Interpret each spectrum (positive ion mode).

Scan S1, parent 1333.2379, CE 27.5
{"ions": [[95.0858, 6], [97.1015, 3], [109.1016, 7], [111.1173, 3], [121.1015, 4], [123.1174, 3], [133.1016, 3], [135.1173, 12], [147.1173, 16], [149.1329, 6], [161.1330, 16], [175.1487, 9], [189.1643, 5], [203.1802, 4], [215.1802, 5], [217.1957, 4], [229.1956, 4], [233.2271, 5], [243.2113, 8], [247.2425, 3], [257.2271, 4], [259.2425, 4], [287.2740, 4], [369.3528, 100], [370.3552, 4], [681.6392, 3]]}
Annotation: Low-mass fragments fit 161.1330 C12H17+, 149.1329 C11H17+, 147.1173 C11H15+, 135.1173 C10H15+, 109.1016 C8H13+, 95.0858 C7H11+. The spectrum may be mixed. RT = 1312 s

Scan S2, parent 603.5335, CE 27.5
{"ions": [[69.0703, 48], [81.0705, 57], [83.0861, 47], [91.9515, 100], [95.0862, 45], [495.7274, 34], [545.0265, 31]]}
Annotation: Ion formula probably C37H72NaO4+. Another ion of the same compound would help confirm this. RT = 1312 s.
Peaks: 69.0703: C5H9+; 81.0705: C6H9+; 83.0861: C6H11+; 95.0862: C7H11+

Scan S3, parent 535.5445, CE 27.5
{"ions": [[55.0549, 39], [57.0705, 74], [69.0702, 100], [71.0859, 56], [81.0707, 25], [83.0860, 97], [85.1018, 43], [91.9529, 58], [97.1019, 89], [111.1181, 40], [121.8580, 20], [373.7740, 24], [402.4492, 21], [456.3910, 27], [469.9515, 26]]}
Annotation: C36H71O2+; most likely C36H70O2 as [M+H]+. No structure assigned. Class: Fatty Acyls. RT = 1312 s.
Peaks: 55.0549: C4H7+; 57.0705: C4H9+; 69.0702: C5H9+; 71.0859: C5H11+; 81.0707: C6H9+; 83.0860: C6H11+; 85.1018: C6H13+; 97.1019: C7H13+; 111.1181: C8H15+
Candidates for C36H70O2 [M+H]+, with the chance of each: 30% icos-11-enyl hexadecanoate, CCCCCCCCC=CCCCCCCCCCCOC(=O)CCCCCCCCCCCCCCC; 5% Oleyl stearate, CCCCCCCCC=CCCCCCCCCOC(=O)CCCCCCCCCCCCCCCCC; 65% something else

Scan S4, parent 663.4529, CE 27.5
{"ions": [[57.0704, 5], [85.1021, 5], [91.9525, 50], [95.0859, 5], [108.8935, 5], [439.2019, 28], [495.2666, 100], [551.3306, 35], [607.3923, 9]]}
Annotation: [M+H]+ of C42H63O4P; probably Tris(2,4-di-tert-butylphenyl)phosphate, CC(C)(C)c1ccc(OP(=O)(Oc2ccc(C(C)(C)C)cc2C(C)(C)C)Oc2ccc(C(C)(C)C)cc2C(C)(C)C)c(C(C)(C)C)c1 or a near isomer. Class: Organic phosphoric acids and derivatives. RT = 1313 s.
Peaks: 57.0704: C4H9+; 85.1021: C6H13+; 95.0859: C7H11+; 439.2019: C26H32O4P+; 495.2666: C30H40O4P+; 551.3306: C34H48O4P+; 607.3923: C38H56O4P+ (loss of C4H8)
Candidates for C42H63O4P [M+H]+, with the chance of each: 47% Tris(2,4-di-tert-butylphenyl)phosphate, CC(C)(C)c1ccc(OP(=O)(Oc2ccc(C(C)(C)C)cc2C(C)(C)C)Oc2ccc(C(C)(C)C)cc2C(C)(C)C)c(C(C)(C)C)c1; 4% tris(3,5-ditert-butylphenyl) phosphate, CC(C)(C)c1cc(OP(=O)(Oc2cc(C(C)(C)C)cc(C(C)(C)C)c2)Oc2cc(C(C)(C)C)cc(C(C)(C)C)c2)cc(C(C)(C)C)c1; 49% something else

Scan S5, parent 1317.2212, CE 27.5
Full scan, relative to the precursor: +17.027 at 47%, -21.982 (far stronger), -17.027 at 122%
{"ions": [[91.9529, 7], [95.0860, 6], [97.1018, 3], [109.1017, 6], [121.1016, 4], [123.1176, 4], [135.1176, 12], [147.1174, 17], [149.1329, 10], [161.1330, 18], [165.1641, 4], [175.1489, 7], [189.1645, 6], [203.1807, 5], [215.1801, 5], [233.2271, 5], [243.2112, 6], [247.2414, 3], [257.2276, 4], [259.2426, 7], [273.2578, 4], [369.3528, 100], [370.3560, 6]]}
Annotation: Low-mass fragments fit 161.1330 C12H17+, 149.1329 C11H17+, 147.1174 C11H15+, 135.1176 C10H15+, 109.1017 C8H13+, 95.0860 C7H11+. RT = 1314 s

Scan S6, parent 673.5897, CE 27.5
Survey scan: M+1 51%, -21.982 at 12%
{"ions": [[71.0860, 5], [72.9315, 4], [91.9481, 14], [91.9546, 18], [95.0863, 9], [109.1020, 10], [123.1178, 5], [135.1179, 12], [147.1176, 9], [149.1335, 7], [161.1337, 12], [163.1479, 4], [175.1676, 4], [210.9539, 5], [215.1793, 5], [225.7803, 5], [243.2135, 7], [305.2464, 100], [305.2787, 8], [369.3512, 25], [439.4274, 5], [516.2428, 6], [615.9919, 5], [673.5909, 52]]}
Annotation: C45H78NaO2+; most likely C45H78O2 as [M+Na]+. No structure assigned. Class: Steroids and steroid derivatives. RT = 1315 s.
Peaks: 71.0860: C5H11+; 95.0863: C7H11+; 109.1020: C8H13+; 123.1178: C9H15+; 135.1179: C10H15+; 147.1176: C11H15+; 149.1335: C11H17+; 161.1337: C12H17+; 163.1479: C12H19+; 243.2135: C18H27+; 673.5909: precursor

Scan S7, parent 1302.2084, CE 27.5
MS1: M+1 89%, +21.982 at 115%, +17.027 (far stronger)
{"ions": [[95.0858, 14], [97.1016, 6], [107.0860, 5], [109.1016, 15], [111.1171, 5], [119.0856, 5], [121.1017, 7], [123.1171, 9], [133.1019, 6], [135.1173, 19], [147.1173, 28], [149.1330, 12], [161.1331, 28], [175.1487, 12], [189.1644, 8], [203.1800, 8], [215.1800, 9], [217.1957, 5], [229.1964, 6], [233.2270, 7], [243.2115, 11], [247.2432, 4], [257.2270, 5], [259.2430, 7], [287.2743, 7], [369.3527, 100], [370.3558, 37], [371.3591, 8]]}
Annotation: Ion formula probably C90H157O4+. RT = 1315 s.
Peaks: 95.0858: C7H11+; 97.1016: C7H13+; 107.0860: C8H11+; 109.1016: C8H13+; 111.1171: C8H15+; 119.0856: C9H11+; 121.1017: C9H13+; 123.1171: C9H15+; 133.1019: C10H13+; 135.1173: C10H15+; 147.1173: C11H15+; 149.1330: C11H17+; 161.1331: C12H17+; 175.1487: C13H19+; 189.1644: C14H21+; 203.1800: C15H23+; 215.1800: C16H23+; 217.1957: C16H25+; 229.1964: C17H25+; 233.2270: C17H29+; 243.2115: C18H27+; 247.2432: C18H31+; 257.2270: C19H29+; 259.2430: C19H31+; 287.2743: C21H35+; 369.3527: C27H45+

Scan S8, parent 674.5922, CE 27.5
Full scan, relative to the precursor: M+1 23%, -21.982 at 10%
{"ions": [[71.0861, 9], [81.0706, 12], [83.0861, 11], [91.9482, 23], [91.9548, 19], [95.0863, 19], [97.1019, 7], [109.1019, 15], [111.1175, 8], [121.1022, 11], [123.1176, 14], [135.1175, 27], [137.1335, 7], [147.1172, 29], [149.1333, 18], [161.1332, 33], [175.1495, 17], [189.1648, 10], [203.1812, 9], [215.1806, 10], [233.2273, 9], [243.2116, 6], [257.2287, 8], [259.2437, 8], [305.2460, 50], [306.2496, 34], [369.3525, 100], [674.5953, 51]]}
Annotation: Probably CE 18:1, C45H78O2, as [M+Na]+. The selected precursor is its M+1 isotope peak. RT = 1315 s

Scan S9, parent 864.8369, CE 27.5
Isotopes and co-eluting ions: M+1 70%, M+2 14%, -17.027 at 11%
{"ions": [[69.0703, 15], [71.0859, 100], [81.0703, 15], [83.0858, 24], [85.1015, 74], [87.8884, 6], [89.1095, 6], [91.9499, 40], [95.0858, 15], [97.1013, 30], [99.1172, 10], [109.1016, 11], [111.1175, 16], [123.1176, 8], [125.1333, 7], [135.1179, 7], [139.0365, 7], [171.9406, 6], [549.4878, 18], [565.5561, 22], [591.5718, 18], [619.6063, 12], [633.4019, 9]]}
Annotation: Ion formula probably C55H110NO5+. RT = 1315 s.
Peaks: 69.0703: C5H9+; 71.0859: C5H11+; 81.0703: C6H9+; 83.0858: C6H11+; 85.1015: C6H13+; 95.0858: C7H11+; 97.1013: C7H13+; 99.1172: C7H15+; 109.1016: C8H13+; 111.1175: C8H15+; 123.1176: C9H15+; 125.1333: C9H17+; 135.1179: C10H15+; 565.5561: C37H73O3+; 591.5718: C39H75O3+; 619.6063: C41H79O3+

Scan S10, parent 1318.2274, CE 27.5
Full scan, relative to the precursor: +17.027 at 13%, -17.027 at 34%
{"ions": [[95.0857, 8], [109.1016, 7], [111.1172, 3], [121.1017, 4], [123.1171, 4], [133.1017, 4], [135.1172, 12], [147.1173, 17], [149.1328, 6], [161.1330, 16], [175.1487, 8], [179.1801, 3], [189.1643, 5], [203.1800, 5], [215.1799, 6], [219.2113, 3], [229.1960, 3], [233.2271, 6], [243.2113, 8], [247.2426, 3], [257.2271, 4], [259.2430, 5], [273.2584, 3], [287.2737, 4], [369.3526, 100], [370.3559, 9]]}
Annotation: Low-mass fragments fit 147.1173 C11H15+, 109.1016 C8H13+. RT = 1315 s

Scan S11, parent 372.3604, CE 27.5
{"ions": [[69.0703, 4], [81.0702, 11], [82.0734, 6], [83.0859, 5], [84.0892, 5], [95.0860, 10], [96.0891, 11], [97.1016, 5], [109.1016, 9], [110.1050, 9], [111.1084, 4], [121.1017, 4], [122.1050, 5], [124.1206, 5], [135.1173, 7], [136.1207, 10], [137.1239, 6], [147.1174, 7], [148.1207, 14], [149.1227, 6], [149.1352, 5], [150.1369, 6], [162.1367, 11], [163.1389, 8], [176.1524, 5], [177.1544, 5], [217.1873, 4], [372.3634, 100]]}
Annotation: Low-mass fragments fit 147.1174 C11H15+, 135.1173 C10H15+, 121.1017 C9H13+, 109.1016 C8H13+, 97.1016 C7H13+, 95.0860 C7H11+, 83.0859 C6H11+, 81.0702 C6H9+, 69.0703 C5H9+. RT = 1316 s

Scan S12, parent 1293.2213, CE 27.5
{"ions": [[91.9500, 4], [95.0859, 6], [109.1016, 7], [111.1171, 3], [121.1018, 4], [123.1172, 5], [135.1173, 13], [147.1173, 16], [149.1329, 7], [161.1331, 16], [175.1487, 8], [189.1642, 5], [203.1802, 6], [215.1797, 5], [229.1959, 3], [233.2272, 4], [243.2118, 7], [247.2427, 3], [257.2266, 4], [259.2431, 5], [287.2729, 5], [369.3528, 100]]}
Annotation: Low-mass fragments fit 161.1331 C12H17+, 149.1329 C11H17+, 147.1173 C11H15+, 135.1173 C10H15+, 109.1016 C8H13+, 95.0859 C7H11+. RT = 1317 s

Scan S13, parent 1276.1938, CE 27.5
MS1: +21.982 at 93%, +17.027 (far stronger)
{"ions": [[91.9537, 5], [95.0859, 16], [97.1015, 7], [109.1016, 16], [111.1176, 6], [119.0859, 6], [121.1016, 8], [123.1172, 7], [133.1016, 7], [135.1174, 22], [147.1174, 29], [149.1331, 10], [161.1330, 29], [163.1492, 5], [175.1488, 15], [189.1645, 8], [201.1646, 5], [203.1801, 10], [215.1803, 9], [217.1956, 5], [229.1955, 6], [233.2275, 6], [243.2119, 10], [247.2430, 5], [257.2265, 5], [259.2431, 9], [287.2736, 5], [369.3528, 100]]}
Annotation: Low-mass fragments fit 161.1330 C12H17+, 149.1331 C11H17+, 147.1174 C11H15+, 135.1174 C10H15+, 133.1016 C10H13+, 123.1172 C9H15+, 121.1016 C9H13+, 119.0859 C9H11+, 111.1176 C8H15+, 109.1016 C8H13+, 97.1015 C7H13+, 95.0859 C7H11+. RT = 1317 s

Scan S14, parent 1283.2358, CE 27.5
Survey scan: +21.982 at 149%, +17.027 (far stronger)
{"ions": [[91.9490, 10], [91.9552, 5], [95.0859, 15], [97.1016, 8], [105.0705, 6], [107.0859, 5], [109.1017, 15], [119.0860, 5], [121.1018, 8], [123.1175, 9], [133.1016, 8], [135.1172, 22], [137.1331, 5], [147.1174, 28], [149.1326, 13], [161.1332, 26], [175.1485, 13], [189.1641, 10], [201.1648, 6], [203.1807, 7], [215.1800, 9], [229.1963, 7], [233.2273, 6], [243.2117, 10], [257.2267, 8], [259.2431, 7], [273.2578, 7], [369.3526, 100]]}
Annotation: Low-mass fragments fit 161.1332 C12H17+, 147.1174 C11H15+, 137.1331 C10H17+, 133.1016 C10H13+, 123.1175 C9H15+, 121.1018 C9H13+, 109.1017 C8H13+, 107.0859 C8H11+, 105.0705 C8H9+, 97.1016 C7H13+, 95.0859 C7H11+. RT = 1318 s

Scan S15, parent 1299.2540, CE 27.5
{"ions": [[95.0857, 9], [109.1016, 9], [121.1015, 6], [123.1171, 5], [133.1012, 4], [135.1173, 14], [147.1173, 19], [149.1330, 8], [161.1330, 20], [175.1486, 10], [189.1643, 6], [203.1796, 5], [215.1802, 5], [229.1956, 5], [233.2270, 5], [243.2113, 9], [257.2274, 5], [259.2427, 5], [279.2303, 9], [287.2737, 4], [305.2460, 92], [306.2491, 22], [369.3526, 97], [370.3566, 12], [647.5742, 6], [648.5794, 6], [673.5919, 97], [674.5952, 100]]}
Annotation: Low-mass fragments fit 161.1330 C12H17+, 149.1330 C11H17+, 147.1173 C11H15+, 135.1173 C10H15+, 109.1016 C8H13+. The spectrum may be mixed. RT = 1318 s

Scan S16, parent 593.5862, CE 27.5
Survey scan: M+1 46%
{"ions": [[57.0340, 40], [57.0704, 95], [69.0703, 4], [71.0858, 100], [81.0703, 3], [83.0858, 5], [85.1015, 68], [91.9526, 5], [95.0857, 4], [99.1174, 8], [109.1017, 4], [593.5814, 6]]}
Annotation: Candidate ion formulas, none certain: C39H77O3+ (score 0.62, explains 88%). If right, neutral C39H76O3, [M+H]+. If C39H77O3+: main product ions: 109.1017 C8H13+, 99.1174 C7H15+, 95.0857 C7H11+, 85.1015 C6H13+, 83.0858 C6H11+, 71.0858 C5H11+, 57.0704 C4H9+, 57.0340 C3H5O+. RT = 1318 s

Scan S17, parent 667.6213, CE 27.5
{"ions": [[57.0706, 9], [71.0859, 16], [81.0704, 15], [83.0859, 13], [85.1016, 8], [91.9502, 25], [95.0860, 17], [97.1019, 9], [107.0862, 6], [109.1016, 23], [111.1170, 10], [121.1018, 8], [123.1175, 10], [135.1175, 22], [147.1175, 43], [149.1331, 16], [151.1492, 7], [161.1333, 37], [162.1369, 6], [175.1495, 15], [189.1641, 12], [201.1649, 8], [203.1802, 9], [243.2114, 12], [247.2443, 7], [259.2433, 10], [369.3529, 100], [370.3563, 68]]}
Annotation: Lipid CE 18:2 (C45H76O2, [M+NH4]+); chains and positions are not fixed. The selected precursor is its M+1 isotope peak. RT = 1318 s

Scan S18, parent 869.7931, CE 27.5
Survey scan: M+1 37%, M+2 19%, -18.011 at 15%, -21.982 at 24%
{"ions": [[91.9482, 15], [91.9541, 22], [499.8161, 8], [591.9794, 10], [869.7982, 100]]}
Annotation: Ion formula probably C55H106NaO5+. Another ion of the same compound would help confirm this. RT = 1318 s

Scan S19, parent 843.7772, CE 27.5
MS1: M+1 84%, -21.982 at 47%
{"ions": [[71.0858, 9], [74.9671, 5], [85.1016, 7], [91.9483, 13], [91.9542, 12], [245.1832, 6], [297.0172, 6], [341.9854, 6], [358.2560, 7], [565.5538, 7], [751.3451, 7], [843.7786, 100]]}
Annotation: Ion formula probably C53H104NaO5+. Another ion of the same compound would help confirm this. RT = 1318 s

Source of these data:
Species: Mus musculus
Instrument: Thermo Q Exactive Orbitrap
Study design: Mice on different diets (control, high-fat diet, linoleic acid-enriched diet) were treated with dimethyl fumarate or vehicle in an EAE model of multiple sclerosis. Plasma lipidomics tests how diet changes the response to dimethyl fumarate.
Material: blood plasma
Medium: linoleic acid-enriched diet
Treatment: vehicle
Sample: chromatography: Reversed phase; Thermo Acclaim C30 (150 x 2.1mm,3um); sample source: Plasma
Title: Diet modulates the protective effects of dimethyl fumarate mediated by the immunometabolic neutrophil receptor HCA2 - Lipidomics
